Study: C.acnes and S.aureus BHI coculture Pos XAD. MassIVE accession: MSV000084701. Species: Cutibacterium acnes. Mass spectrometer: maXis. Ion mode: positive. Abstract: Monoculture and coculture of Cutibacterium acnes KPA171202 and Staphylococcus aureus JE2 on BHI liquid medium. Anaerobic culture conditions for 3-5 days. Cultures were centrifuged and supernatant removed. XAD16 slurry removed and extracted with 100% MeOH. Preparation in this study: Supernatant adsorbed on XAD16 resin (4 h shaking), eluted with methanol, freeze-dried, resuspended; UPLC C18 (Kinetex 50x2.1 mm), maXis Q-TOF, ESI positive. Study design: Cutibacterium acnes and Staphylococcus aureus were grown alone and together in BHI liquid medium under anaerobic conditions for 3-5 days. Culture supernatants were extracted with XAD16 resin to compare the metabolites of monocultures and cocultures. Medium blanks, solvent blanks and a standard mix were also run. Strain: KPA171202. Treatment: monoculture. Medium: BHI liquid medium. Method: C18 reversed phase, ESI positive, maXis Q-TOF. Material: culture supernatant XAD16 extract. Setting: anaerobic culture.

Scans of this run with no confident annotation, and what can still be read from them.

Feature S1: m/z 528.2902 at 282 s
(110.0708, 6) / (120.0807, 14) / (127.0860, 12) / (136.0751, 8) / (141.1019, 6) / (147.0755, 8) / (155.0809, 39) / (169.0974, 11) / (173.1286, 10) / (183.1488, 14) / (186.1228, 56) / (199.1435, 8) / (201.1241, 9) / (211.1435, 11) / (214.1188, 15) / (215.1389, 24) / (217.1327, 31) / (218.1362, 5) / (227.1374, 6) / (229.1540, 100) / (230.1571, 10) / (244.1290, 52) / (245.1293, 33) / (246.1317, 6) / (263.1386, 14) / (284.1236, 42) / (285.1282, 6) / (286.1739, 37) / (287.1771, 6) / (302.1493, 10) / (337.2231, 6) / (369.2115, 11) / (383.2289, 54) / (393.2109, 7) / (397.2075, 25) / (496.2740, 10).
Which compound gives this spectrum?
Low-mass fragments fit 147.0755 C5H11N2O3+, 141.1019 C7H13N2O+, 120.0807 C8H10N+. No confident formula. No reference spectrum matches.

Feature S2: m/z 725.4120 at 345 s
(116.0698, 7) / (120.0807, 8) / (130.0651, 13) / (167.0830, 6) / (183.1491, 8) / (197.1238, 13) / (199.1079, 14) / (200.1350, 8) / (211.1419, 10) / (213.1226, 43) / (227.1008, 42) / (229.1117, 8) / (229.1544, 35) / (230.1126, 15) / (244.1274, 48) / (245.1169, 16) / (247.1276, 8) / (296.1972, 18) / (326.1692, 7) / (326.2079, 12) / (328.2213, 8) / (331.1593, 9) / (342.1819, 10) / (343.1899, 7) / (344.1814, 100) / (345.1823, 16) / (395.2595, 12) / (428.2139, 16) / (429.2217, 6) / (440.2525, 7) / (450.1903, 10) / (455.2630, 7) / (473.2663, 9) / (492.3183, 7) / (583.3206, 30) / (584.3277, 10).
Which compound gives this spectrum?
Low-mass fragments fit 130.0651 C9H8N+, 120.0807 C8H10N+, 116.0698 C5H10NO2+. No confident formula. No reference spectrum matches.

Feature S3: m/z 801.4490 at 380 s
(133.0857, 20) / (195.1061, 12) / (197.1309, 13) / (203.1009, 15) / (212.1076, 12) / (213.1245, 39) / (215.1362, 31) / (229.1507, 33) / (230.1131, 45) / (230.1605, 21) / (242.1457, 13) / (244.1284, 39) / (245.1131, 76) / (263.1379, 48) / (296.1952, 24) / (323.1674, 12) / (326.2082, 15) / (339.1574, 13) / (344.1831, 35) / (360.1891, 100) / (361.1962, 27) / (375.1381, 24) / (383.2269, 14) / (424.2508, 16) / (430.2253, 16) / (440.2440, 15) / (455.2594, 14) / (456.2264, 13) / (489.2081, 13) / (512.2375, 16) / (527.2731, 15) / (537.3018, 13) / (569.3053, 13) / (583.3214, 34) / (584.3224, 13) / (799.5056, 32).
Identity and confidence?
Low-mass fragments fit 133.0857 C6H13O3+. Commonly read as 133.0857 (polyethylene glycol unit), though other structures fit. No confident formula. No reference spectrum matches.
